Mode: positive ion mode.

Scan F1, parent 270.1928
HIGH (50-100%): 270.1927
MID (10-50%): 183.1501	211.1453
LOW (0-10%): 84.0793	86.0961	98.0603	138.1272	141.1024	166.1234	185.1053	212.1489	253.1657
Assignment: Likely formula C12H23N5O2 ([M+H]+, ion C12H24N5O2+). Class: Carboxylic acids and derivatives. Confidence 0.84. tR 0.7 min.
Structure candidates for C12H23N5O2 [M+H]+, most likely first: cyclo(L-Leu-Arg), CC(C)CC1NC(=O)C(CCCNC(=N)N)NC1=O (0.43); CCC(C)C1NC(=O)C(CCCNC(=N)N)NC1=O (in silico) (0.06); none of these (0.51)
Peak assignments: m/z 86.0961 C5H12N+; m/z 98.0603 C5H8NO+; m/z 138.1272 C9H16N+; m/z 141.1024 C7H13N2O+; m/z 166.1234 C10H16NO+; m/z 183.1501 C10H19N2O+ (C2H5N3O lost); m/z 253.1657 C12H21N4O2+ (NH3 lost); m/z 270.1927 C12H24N5O2+ precursor

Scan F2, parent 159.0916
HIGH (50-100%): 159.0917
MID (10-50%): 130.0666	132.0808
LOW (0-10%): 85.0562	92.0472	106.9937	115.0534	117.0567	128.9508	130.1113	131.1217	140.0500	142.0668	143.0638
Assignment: The ion is C10H11N2+. This scan alone may not settle the call. Confidence 0.98. tR 0.9 min.
Structure candidates, most likely first: 1,2,3,4-tetrahydropyrrolo[2,3-b]indole, c1ccc2c3c([nH]c2c1)NCC3 as [M+H]+ (0.17); 2-amino-1-(1H-indol-3-yl)ethanol, NCC(O)c1c[nH]c2ccccc12 as [M+H-H2O]+ (0.03); none of these (0.80)
Peak assignments: m/z 115.0534 C9H7+ (CH4N2 lost); m/z 117.0567 C8H7N+•; m/z 132.0808 C9H10N+ (HCN lost); m/z 159.0917 C10H11N2+ precursor

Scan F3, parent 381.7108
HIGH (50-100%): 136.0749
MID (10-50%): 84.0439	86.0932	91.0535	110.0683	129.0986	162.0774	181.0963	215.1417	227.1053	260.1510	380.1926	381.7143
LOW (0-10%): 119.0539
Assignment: Fragments with one fitting formula: 91.0535 C7H7+, 84.0439 C4H6NO+. Often a marker: 91.0535 (benzyl or tropylium), 84.0439 (glutamate or glutamine fragment); isomers are possible. tR 0.7 min.

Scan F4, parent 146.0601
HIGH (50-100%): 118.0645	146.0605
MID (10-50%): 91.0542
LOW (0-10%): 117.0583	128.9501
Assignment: The ion is C9H8NO+. This scan alone may not settle the call. Confidence 0.98. tR 0.9 min.
Peak assignments: m/z 91.0542 C7H7+ (C2HNO lost); m/z 118.0645 C8H8N+ (CO lost); m/z 146.0605 C9H8NO+ precursor

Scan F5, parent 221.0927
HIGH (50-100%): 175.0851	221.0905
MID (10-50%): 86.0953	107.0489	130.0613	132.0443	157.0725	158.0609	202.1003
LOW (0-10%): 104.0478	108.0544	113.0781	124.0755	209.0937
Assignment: Likely formula C11H12N2O3 ([M+H]+, ion C11H13N2O3+). Confidence 0.72. tR 0.5 min.
Structure candidates for C11H12N2O3 [M+H]+, most likely first: Oxindolylalanine, NC(CC1C(=O)Nc2ccccc21)C(=O)O (0.14); 2-hydroxy-tryptophan, NC(Cc1c(O)[nH]c2ccccc12)C(=O)O (0.08); none of these (0.78)
Peak assignments: m/z 107.0489 C7H7O+; m/z 124.0755 C7H10NO+ (C4H3NO2 lost); m/z 132.0443 C8H6NO+ (C3H7NO2 lost); m/z 175.0851 C10H11N2O+ (CH2O2 lost); m/z 221.0905 C11H13N2O3+ precursor

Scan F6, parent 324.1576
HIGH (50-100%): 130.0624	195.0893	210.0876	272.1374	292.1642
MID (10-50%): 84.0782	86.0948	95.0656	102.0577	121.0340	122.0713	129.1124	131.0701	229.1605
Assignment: Ion formula probably C20H22NO3+. This scan alone may not settle the call. tR 0.9 min.

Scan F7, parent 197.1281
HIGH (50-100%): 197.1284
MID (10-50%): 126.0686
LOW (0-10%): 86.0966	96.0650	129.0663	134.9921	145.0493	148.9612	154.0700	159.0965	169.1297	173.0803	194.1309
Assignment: Likely formula C10H16N2O2 ([M+H]+, ion C10H17N2O2+). tR 1.0 min.

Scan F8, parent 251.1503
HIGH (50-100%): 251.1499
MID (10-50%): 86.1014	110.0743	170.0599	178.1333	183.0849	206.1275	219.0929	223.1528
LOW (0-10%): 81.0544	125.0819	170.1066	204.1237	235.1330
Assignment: The ion is C12H19N4O2+. This scan alone may not settle the call. tR 0.6 min.

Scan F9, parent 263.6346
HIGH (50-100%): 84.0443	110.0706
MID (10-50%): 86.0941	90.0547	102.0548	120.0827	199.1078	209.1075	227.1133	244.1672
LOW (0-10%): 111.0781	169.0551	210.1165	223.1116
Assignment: Not annotated. tR 0.6 min.

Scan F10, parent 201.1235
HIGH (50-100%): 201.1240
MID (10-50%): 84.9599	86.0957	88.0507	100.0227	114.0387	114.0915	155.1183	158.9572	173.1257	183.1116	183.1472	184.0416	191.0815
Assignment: Likely formula C9H16N2O3 ([M+H]+, ion C9H17N2O3+). tR 0.6 min.

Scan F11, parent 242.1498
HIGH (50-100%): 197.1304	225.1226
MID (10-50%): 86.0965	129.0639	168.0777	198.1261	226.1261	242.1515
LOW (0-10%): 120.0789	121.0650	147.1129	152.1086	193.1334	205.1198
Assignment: [M+H]+ of C11H19N3O3; a weak lead is CC(C)CC1NC(=O)C(CCC(N)=O)NC1=O or something close to it. Class: Carboxylic acids and derivatives. Confidence 0.66. tR 1.1 min.
Structure candidates for C11H19N3O3 [M+H]+, most likely first: CC(C)CC1NC(=O)C(CCC(N)=O)NC1=O (0.66); none of these (0.34)
Peak assignments: m/z 86.0965 C5H12N+; m/z 121.0650 C8H9O+; m/z 147.1129 C6H15N2O2+ (C5H5NO lost); m/z 168.0777 C9H12O3+•; m/z 225.1226 C11H17N2O3+ (NH3 lost); m/z 242.1515 C11H20N3O3+ precursor

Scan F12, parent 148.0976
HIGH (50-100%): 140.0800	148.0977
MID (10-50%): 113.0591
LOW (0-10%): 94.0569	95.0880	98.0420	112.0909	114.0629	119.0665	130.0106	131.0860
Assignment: Ion formula probably C6H14NO3+. This scan alone may not settle the call. tR 0.9 min.

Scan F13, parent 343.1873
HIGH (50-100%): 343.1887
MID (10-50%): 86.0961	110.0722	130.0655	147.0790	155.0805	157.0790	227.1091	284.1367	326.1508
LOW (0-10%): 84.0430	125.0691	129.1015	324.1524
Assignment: [M+H]+ of C17H22N6O2; a weak lead is NC(N)=NCCCC1NC(=O)C(Cc2c[nH]c3ccccc23)NC1=O or something close to it. Class: Indoles and derivatives. This scan alone may not settle the call. Confidence 0.57. tR 1.0 min.
Structure candidates for C17H22N6O2 [M+H]+, most likely first: NC(N)=NCCCC1NC(=O)C(Cc2c[nH]c3ccccc23)NC1=O (0.57); none of these (0.43)
Peak assignments: m/z 86.0961 C5H12N+; m/z 129.1015 C6H13N2O+; m/z 130.0655 C9H8N+; m/z 155.0805 C7H11N2O2+; m/z 343.1887 C17H23N6O2+ precursor

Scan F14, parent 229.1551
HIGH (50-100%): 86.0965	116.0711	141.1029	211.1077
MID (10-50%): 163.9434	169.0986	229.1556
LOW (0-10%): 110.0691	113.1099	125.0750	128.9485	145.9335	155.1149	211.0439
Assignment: Likely formula C11H20N2O3 ([M+H]+, ion C11H21N2O3+). Class: Carboxylic acids and derivatives. This scan alone may not settle the call. Confidence 0.90. tR 0.7 min.
Structure candidates for C11H20N2O3 [M+H]+, most likely first: Leucylproline, CC(C)CC(N)C(=O)N1CCCC1C(=O)O (0.27); H-Ile-Pro-OH, CCC(C)C(N)C(=O)N1CCCC1C(=O)O (0.14); none of these (0.59)
Peak assignments: m/z 86.0965 C5H12N+; m/z 116.0711 C5H10NO2+; m/z 141.1029 C7H13N2O+ (C4H8O2 lost); m/z 229.1556 C11H21N2O3+ precursor

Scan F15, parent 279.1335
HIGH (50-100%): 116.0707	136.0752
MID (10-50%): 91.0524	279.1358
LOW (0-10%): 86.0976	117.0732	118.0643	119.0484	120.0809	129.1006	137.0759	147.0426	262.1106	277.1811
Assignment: Likely tyrosyl-proline, NC(Cc1ccc(O)cc1)C(=O)N1CCCC1C(=O)O or a close isomer (C14H18N2O4, [M+H]+). Class: Carboxylic acids and derivatives. Confidence 0.75. tR 0.6 min.
Structure candidates for C14H18N2O4 [M+H]+, most likely first: tyrosyl-proline, NC(Cc1ccc(O)cc1)C(=O)N1CCCC1C(=O)O (0.75); none of these (0.25)
Peak assignments: m/z 116.0707 C5H10NO2+; m/z 119.0484 C8H7O+; m/z 120.0809 C8H10N+; m/z 136.0752 C8H10NO+; m/z 147.0426 C9H7O2+; m/z 279.1358 C14H19N2O4+ precursor

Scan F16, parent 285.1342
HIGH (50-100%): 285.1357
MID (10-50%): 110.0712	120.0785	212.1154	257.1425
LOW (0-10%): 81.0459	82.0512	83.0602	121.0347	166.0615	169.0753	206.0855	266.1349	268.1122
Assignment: Ion formula probably C15H17N4O2+. This scan alone may not settle the call. tR 0.8 min.

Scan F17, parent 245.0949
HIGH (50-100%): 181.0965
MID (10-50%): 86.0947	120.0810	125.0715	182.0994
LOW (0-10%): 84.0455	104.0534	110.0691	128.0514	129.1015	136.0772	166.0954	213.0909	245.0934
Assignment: Ion formula probably C10H17N2O3S+. Class: Carboxylic acids and derivatives. Confidence 0.58. tR 0.5 min.
Structure candidates for C10H16N2O3S [M+H]+, most likely first: Cyclo(L-Pro-OMet), C[S+]([O-])CCC1NC(=O)C2CCCN2C1=O (0.38); none of these (0.62)
Peak assignments: m/z 104.0534 C4H10NS+; m/z 120.0810 C8H10N+; m/z 125.0715 C6H9N2O+; m/z 128.0514 C6H10NS+; m/z 129.1015 C6H13N2O+; m/z 181.0965 C9H13N2O2+ (CH4OS lost); m/z 245.0934 C10H17N2O3S+ precursor

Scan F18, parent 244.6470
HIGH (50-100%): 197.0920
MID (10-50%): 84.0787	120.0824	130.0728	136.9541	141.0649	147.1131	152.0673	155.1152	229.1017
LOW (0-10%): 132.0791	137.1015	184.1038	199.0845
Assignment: No confident match or formula. tR 0.9 min.

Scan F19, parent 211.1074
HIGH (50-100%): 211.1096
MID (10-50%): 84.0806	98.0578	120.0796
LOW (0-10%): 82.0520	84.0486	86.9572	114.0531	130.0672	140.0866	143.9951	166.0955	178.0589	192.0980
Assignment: Fragments with one fitting formula: 84.0806 C5H10N+. Often a marker: 84.0806 (lysine or pipecolate immonium); isomers are possible. tR 0.5 min.

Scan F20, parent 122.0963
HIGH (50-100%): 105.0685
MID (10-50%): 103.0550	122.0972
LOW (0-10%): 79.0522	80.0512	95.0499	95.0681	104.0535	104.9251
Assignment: The ion is C8H12N+. This scan alone may not settle the call. Confidence 0.92. tR 0.7 min.
Peak assignments: m/z 105.0685 C8H9+ (NH3 lost); m/z 122.0972 C8H12N+ precursor

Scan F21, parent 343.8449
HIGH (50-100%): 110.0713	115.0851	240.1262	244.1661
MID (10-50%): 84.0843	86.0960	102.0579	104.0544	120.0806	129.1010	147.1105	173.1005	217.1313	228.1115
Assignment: Fragments with one fitting formula: 120.0806 C8H10N+, 115.0851 C5H11N2O+, 86.0960 C5H12N+. Often a marker: 120.0806 (phenylalanine immonium), 86.0960 (leucine or isoleucine immonium); isomers are possible. tR 0.7 min.

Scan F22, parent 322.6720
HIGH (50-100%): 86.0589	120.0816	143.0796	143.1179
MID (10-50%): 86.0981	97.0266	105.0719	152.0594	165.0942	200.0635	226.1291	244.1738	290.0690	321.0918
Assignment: Fragments with one fitting formula: 120.0816 C8H10N+, 86.0589 C4H8NO+. Often a marker: 120.0816 (phenylalanine immonium); isomers are possible. tR 0.6 min.

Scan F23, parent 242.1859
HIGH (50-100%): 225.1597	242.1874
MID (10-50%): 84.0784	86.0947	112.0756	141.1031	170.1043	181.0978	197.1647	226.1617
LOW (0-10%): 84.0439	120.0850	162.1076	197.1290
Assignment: Ion formula probably C12H24N3O2+. Confidence 0.60. tR 0.5 min.
Structure candidates for C12H23N3O2 [M+H]+, most likely first: 3-(4-aminobutyl)-6-(2-methylpropyl)piperazine-2,5-dione, CC(C)CC1NC(=O)C(CCCCN)NC1=O (0.21); 3-(4-aminobutyl)-6-[(2S)-butan-2-yl]piperazine-2,5-dione, CCC(C)C1NC(=O)C(CCCCN)NC1=O (in silico) (0.03); none of these (0.76)
Peak assignments: m/z 84.0439 C4H6NO+; m/z 112.0756 C6H10NO+; m/z 197.1290 C10H17N2O2+ (C2H7N lost); m/z 197.1647 C11H21N2O+ (CH3NO lost); m/z 225.1597 C12H21N2O2+ (NH3 lost); m/z 242.1874 C12H24N3O2+ precursor

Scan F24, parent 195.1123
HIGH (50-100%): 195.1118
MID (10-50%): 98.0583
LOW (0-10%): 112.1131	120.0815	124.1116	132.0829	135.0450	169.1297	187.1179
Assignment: The ion is C10H15N2O2+. This scan alone may not settle the call. tR 0.9 min.

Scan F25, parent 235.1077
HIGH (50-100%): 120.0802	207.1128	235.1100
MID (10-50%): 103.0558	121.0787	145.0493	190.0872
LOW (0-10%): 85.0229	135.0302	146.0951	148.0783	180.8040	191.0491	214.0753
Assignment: Mass differences fit CO to 207.1128. Ranked ion formulas (unconfirmed): C12H15N2O3+ (score 0.54, explains 45%). If right, neutral C12H14N2O3, [M+H]+. If C12H15N2O3+: fragments: 207.1128 C11H15N2O2+, 190.0872 C11H12NO2+, 146.0951 C10H12N+, 120.0802 C8H10N+. tR 1.0 min.

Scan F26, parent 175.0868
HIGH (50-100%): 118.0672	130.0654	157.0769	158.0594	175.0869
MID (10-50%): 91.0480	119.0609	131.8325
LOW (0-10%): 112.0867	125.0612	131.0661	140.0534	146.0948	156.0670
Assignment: The ion is C10H11N2O+. This scan alone may not settle the call. tR 0.8 min.

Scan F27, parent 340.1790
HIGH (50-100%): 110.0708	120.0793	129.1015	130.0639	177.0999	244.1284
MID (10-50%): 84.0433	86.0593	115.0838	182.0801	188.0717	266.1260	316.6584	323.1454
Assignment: [M+H]+ of C18H21N5O2; a weak lead is Alogliptin, Cn1c(=O)cc(N2CCCC(N)C2)n(Cc2ccccc2C#N)c1=O or something close to it. This scan alone may not settle the call. Confidence 0.66. tR 0.9 min.
Structure candidates for C18H21N5O2 [M+H]+, most likely first: Alogliptin, Cn1c(=O)cc(N2CCCC(N)C2)n(Cc2ccccc2C#N)c1=O (0.38); none of these (0.62)
Peak assignments: m/z 84.0433 C4H6NO+; m/z 86.0593 C4H8NO+; m/z 110.0708 C5H8N3+; m/z 120.0793 C8H10N+; m/z 129.1015 C6H13N2O+; m/z 130.0639 C9H8N+; m/z 177.0999 C8H11N5+•; m/z 182.0801 C7H10N4O2+•; m/z 266.1260 C16H16N3O+ (C2H6N2O lost)

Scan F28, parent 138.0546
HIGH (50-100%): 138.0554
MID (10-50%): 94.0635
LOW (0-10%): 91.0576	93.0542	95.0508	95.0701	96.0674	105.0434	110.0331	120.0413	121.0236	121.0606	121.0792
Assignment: The ion is C7H8NO2+. tR 0.7 min.

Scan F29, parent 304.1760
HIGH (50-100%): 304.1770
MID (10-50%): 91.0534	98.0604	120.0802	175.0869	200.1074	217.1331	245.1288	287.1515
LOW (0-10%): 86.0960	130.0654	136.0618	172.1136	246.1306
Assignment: Likely N=C(N)NCCCC1NC(=O)C(Cc2ccccc2)NC1=O or a close isomer (C15H21N5O2, [M+H]+). Class: Carboxylic acids and derivatives. Confidence 0.76. tR 0.8 min.
Structure candidates for C15H21N5O2 [M+H]+, most likely first: N=C(N)NCCCC1NC(=O)C(Cc2ccccc2)NC1=O (0.76); none of these (0.24)
Peak assignments: m/z 86.0960 C5H12N+; m/z 91.0534 C7H7+; m/z 98.0604 C5H8NO+; m/z 120.0802 C8H10N+; m/z 130.0654 C9H8N+; m/z 136.0618 C5H6N5+; m/z 175.0869 C10H11N2O+; m/z 200.1074 C13H14NO+; m/z 217.1331 C13H17N2O+ (C2H5N3O lost); m/z 245.1288 C14H17N2O2+ (CH5N3 lost); m/z 287.1515 C15H19N4O2+ (NH3 lost); m/z 304.1770 C15H22N5O2+ precursor

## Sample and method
Source given for the study: Homo sapiens
Mass spectrometer: maXis
Material: culture supernatant
Strain: Gardnerella vaginalis JCP8151A
Medium: reinforced clostridial medium
Extract: SPE, 100% methanol elution
Method: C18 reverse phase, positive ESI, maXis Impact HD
Setting: anaerobic
Title: HMP cultures full set
Tags: bacteria, cultures, gut
Repository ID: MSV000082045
